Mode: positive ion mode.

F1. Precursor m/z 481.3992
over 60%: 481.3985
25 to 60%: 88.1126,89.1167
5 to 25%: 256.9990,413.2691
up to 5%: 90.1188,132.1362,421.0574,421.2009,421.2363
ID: Small ions: 88.1126 C5H14N+. It comes off at 16.5 min.

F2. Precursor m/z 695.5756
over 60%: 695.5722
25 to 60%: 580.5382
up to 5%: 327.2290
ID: Tentative composition C47H76NaO2+. This ion alone may not settle the call. It comes off at 13.8 min.

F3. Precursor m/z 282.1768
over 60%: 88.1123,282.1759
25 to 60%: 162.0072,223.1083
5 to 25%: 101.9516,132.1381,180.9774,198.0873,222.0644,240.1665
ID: Neutral losses: C2H2O to 240.1665. Small ions: 132.1381 C7H18NO+. It comes off at 17.9 min.

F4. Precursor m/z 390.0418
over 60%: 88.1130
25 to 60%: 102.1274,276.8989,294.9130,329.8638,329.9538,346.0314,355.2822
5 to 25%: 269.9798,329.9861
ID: Small ions: 102.1274 C6H16N+, 88.1130 C5H14N+. It comes off at 14.3 min.

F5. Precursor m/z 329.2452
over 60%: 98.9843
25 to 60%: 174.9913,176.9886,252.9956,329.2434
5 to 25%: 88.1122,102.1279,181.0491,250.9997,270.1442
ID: Small ions: 102.1279 C6H16N+, 88.1122 C5H14N+. It comes off at 14.9 min.

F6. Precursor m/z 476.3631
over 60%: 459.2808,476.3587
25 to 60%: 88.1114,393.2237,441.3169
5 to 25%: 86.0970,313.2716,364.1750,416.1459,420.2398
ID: Small ions: 88.1114 C5H14N+, 86.0970 C5H12N+. Possible markers: 86.0970 (leucine or isoleucine immonium). It comes off at 17.5 min.

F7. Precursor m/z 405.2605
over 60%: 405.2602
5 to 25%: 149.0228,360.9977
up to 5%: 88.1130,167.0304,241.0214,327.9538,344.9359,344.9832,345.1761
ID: Tentative composition C22H38NaO5+. It comes off at 14.8 min.

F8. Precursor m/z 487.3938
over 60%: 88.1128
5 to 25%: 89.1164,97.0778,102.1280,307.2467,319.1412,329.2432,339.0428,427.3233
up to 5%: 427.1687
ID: Small ions: 102.1280 C6H16N+, 88.1128 C5H14N+. It comes off at 17.6 min.

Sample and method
Sample origin: Rattus norvegicus
Method: RP LC-QTOF
Time: 106 week of age
Strain: high responder to training (HRT)
Sex: Female
Material: plasma
Treatment: 8 weeks exercise training
Study: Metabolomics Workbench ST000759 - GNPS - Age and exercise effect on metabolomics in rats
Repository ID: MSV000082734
